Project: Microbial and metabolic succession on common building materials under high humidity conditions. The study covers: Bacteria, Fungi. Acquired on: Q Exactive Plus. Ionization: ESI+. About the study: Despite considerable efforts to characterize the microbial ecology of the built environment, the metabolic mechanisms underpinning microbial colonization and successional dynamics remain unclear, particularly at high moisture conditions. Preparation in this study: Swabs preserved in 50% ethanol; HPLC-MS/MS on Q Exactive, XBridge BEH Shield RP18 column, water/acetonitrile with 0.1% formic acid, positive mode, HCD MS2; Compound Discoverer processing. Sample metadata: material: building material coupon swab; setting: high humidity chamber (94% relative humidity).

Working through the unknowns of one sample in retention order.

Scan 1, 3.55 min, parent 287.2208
- 63.000 5.5
- 69.070 41.7 [C5H9+]
- 86.097 6.8
- 91.054 4.6 [C7H7+ loss of C9H24O4]
- 95.049 5.9 [C6H7O+ loss of C10H24O3]
- 98.984 21.8
- 107.049 23.6 [C7H7O+ loss of C9H24O3]
- 111.117 32.1 [C8H15+ loss of C8H16O4]
- 113.964 5.5
- 119.085 100.0 [C9H11+ loss of C7H20O4]
- 125.000 14.1
- 130.979 4.2
- 132.958 4.7
- 135.080 31.6 [C9H11O+ loss of C7H20O3]
- 143.118 17.7
- 160.976 6.4
- 162.973 5.4
- 229.013 4.4
Interpretation: [M+H]+ of C16H30O4, probably 2,2,4-Trimethyl-1,3-pentadienol diisobutyrate, CC(C)C(=O)OCC(C)(C)C(OC(=O)C(C)C)C(C)C.
Structure candidates for C16H30O4 [M+H]+, most likely first: 2,2,4-Trimethyl-1,3-pentadienol diisobutyrate, CC(C)C(=O)OCC(C)(C)C(OC(=O)C(C)C)C(C)C: 79%; none of these: 21%

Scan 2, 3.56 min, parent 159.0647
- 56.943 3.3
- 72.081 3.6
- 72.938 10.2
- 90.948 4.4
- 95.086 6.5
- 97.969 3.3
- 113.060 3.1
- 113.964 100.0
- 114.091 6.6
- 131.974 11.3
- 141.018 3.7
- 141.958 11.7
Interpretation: Reads as inorganic or metal-containing ion.

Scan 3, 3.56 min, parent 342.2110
- 50.895 4.2
- 70.066 25.8
- 86.097 99.7
- 87.044 7.2 [C4H7O2+]
- 89.060 11.1 [C4H9O2+]
- 93.041 5.8
- 97.029 14.4 [C5H5O2+]
- 98.984 14.1
- 101.023 5.8 [C4H5O3+]
- 103.039 33.7 [C4H7O3+]
- 116.071 100.0
- 127.015 7.5
- 163.076 15.4 [C10H11O2+ loss of C4H21NO6]
- 181.050 7.8 [C9H9O4+ loss of C5H23NO4]
- 199.179 51.9
Interpretation: Tentative composition C14H32NO8+. This spectrum alone may not be enough to confirm it.

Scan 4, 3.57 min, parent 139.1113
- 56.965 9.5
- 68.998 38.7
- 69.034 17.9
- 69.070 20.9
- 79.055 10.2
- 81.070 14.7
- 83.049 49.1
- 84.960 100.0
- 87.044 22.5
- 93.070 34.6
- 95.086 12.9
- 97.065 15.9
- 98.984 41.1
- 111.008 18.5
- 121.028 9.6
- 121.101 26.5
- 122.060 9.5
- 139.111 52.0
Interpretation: C9H15O+; most likely C9H14O as [M+H]+. No structure assigned.

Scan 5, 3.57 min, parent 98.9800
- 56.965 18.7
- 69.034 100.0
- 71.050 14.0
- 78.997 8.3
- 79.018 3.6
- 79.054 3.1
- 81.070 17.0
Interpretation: No confident match or formula.

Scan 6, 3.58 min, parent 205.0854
- 57.070 10.4 [C4H9+ loss of C8H4O3]
- 60.045 3.6
- 85.029 15.7 [C4H5O2+ loss of C8H8O]
- 87.044 19.9 [C4H7O2+ loss of C8H6O]
- 138.055 3.4
- 144.081 6.3
- 146.060 44.3
- 149.023 100.0 [C8H5O3+ loss of C4H8]
- 150.026 6.0
- 163.940 9.4
- 186.957 6.4
- 188.070 70.8
- 189.074 3.5
Interpretation: The ion is C12H13O3+. This scan alone may not settle the call.

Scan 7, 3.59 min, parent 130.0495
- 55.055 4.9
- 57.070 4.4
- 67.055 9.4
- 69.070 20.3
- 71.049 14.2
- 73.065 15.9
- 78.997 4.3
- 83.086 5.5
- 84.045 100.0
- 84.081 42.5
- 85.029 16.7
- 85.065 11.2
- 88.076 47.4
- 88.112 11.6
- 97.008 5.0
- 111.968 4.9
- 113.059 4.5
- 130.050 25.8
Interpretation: The ion is C5H8NO3+.

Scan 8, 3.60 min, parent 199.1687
- 55.055 6.2 [C4H7+ loss of C8H16O2]
- 69.034 17.0 [C4H5O+ loss of C8H18O]
- 69.070 100.0 [C5H9+ loss of C7H14O2]
- 74.097 15.4
- 83.086 6.1 [C6H11+ loss of C6H12O2]
- 100.076 4.7
- 111.117 47.2 [C8H15+ loss of C4H8O2]
- 121.101 5.1 [C9H13+ loss of C3H10O2]
- 147.065 4.6
- 154.086 7.4
Interpretation: C12H23O2+; most likely C12H22O2 as [M+H]+. No structure assigned.

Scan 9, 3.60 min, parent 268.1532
- 59.049 3.9
- 72.921 3.6
- 81.070 4.1 [C6H9+ loss of C8H13NO4]
- 97.969 3.5
- 98.984 26.5
- 114.091 100.0
- 136.062 20.2
- 149.023 15.4
- 177.054 5.2
- 177.090 14.9 [C11H13O2+ loss of C3H9NO2]
- 195.101 8.2 [C11H15O3+ loss of C3H7NO]
- 216.956 5.1
- 221.963 5.9
- 236.094 4.7
- 249.992 5.0
- 251.118 22.5
Interpretation: Tentative composition C14H22NO4+. This scan alone may not settle the call.

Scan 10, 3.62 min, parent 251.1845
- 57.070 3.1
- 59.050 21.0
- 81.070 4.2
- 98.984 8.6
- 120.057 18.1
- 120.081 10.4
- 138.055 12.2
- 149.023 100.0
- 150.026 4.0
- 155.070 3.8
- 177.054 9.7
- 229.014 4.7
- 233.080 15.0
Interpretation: Low-mass fragments fit 59.050 C3H7O+.

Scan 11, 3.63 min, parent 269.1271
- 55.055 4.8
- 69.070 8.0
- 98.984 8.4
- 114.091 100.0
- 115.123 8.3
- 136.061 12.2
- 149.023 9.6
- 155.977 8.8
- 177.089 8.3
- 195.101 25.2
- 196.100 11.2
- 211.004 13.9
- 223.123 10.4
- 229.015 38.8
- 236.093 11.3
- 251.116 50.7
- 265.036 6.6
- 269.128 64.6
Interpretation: Tentative composition C16H17N2O2+.

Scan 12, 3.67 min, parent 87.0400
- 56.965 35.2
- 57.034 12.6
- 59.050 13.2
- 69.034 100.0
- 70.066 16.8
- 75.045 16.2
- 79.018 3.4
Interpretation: No confident match or formula.

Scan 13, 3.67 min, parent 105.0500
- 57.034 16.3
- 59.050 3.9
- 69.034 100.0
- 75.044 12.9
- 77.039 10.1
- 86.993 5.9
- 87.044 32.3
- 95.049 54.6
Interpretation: No annotation.

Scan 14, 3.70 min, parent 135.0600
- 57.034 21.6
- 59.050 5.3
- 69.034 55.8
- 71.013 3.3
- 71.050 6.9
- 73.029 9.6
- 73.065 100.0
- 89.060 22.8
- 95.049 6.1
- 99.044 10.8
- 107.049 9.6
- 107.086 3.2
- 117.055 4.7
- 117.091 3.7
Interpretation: Low-mass fragments fit 73.065 C4H9O+, 71.050 C4H7O+, 59.050 C3H7O+, 57.034 C3H5O+.

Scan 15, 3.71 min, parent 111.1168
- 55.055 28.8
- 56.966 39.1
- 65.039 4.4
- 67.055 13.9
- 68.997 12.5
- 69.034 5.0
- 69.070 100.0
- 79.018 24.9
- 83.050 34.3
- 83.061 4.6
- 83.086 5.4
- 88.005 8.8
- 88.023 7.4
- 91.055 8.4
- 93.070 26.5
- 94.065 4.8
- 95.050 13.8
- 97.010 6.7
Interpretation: Tentative composition C8H15+.

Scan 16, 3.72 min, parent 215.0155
- 57.034 11.5 [C3H5O+ loss of C3H3NaO6]
- 57.071 9.6
- 69.034 28.2 [C4H5O+ loss of C2H3NaO6]
- 73.029 53.7 [C3H5O2+ loss of C3H3NaO5]
- 81.070 10.4
- 85.029 46.4 [C4H5O2+ loss of C2H3NaO5]
- 87.045 11.0 [C4H7O2+ loss of C2HNaO5]
- 95.050 12.3
- 97.029 29.5 [C5H5O2+ loss of CH3NaO5]
- 98.985 9.6
- 109.101 44.5
- 115.039 71.4
- 125.024 22.4
- 127.112 72.7
- 133.049 100.0
- 151.076 9.6
- 155.070 58.6
- 215.017 33.5 [precursor]
Interpretation: C6H8NaO7+; most likely C6H8O7 as [M+Na]+. No structure assigned. Another ion of the same compound would help confirm this.

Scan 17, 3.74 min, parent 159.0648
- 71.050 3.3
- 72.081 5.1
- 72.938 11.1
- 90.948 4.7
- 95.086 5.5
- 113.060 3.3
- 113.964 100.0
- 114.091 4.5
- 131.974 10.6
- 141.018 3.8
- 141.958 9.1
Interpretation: Reads as inorganic or metal-containing ion.

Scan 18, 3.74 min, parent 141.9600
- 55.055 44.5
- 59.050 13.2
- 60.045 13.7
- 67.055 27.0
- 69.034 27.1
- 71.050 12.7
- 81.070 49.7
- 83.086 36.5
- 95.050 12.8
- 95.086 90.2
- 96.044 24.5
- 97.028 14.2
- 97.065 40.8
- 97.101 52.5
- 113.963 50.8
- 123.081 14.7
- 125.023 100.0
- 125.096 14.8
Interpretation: No annotation.

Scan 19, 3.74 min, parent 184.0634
- 57.034 7.8 [C3H5O+ loss of C2H9NO3S]
- 69.034 100.0 [C4H5O+ loss of CH9NO3S]
- 70.037 9.8
- 83.049 26.4 [C5H7O+ loss of H7NO3S]
- 84.960 14.6
- 85.029 16.2 [C4H5O2+ loss of CH9NO2S]
- 87.044 9.7 [C4H7O2+ loss of CH7NO2S]
- 98.984 7.7
- 99.044 15.2 [C5H7O2+ loss of H7NO2S]
- 104.107 65.5 [C5H14NO+ loss of SO3]
- 105.034 8.2
- 111.044 12.3
- 113.964 8.8
- 117.979 6.1
- 129.054 9.9
- 143.063 7.0
- 147.065 8.7
- 184.063 75.2 [precursor]
Interpretation: Tentative composition C5H14NO4S+. This spectrum alone may not be enough to confirm it.
Structure candidates for C5H13NO4S [M+H]+, most likely first: choline sulfate, C[N+](C)(C)CCOS(=O)(=O)[O-]: 43%; none of these: 57%

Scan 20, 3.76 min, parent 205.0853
- 57.070 9.5 [C4H9+ loss of C8H4O3]
- 85.029 14.2 [C4H5O2+ loss of C8H8O]
- 87.044 16.3 [C4H7O2+ loss of C8H6O]
- 109.101 3.4
- 116.963 4.0
- 118.979 3.1
- 132.958 3.3
- 146.060 13.0
- 149.023 100.0 [C8H5O3+ loss of C4H8]
- 163.940 9.9
- 188.070 20.0
Interpretation: The ion is C12H13O3+. This scan alone may not settle the call.
Structure candidates for C12H14O4 [M+H-H2O]+, most likely first: Diethyl phthalate, CCOC(=O)c1ccccc1C(=O)OCC: 9%; Monobutyl phthalate, CCCCOC(=O)c1ccccc1C(=O)O: 9%; none of these: 82%

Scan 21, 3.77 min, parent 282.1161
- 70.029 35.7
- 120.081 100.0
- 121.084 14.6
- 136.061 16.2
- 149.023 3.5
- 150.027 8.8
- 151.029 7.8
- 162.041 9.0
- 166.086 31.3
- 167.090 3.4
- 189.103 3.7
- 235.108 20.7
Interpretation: Low-mass fragments fit 120.081 C8H10N+, 70.029 C3H4NO+. Often a marker: 120.081 (phenylalanine immonium); isomers are possible. Formula candidates: C10H20NO8+ (49% of fragment height).

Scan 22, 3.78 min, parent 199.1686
- 55.055 8.2 [C4H7+ loss of C8H16O2]
- 69.034 16.7 [C4H5O+ loss of C8H18O]
- 69.070 100.0 [C5H9+ loss of C7H14O2]
- 74.097 14.9
- 81.070 6.1 [C6H9+ loss of C6H14O2]
- 83.086 6.4 [C6H11+ loss of C6H12O2]
- 85.029 3.3
- 111.117 43.3 [C8H15+ loss of C4H8O2]
- 121.101 6.0 [C9H13+ loss of C3H10O2]
- 147.065 3.1
- 154.086 7.0
Interpretation: C12H23O2+; most likely C12H22O2 as [M+H]+. No structure assigned.

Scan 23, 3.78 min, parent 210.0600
- 59.050 14.0 [C3H7O+ loss of C3H5NO6]
- 85.029 7.7 [C4H5O2+ loss of C2H7NO5]
- 96.045 18.4
- 97.029 3.5
- 105.034 11.4
- 111.008 22.2 [C5H3O3+ loss of CH9NO4]
- 129.018 100.0 [C5H5O4+ loss of CH7NO3]
- 139.002 52.0
- 147.029 15.0 [C5H7O5+ loss of CH5NO2]
- 149.059 14.1
- 157.013 23.9 [C6H5O5+ loss of 2 H2O + NH3]
- 175.024 7.4 [C6H7O6+ loss of H2O + NH3]
Interpretation: [M+NH4]+ of C6H8O7, probably Citric acid, O=C(O)CC(O)(CC(=O)O)C(=O)O.
Structure candidates for C6H8O7 [M+NH4]+, most likely first: Citric acid, O=C(O)CC(O)(CC(=O)O)C(=O)O: 83%; none of these: 17%

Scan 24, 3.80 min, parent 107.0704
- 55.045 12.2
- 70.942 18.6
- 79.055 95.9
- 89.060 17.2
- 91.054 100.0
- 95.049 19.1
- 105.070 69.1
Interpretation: The ion is C4H11O3+. This scan alone may not settle the call. Some main peaks are unassigned, so the spectrum may be mixed.

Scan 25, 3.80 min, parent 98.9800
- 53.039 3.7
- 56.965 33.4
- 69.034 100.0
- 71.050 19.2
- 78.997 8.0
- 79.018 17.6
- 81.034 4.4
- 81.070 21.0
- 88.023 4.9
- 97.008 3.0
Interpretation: No confident match or formula.
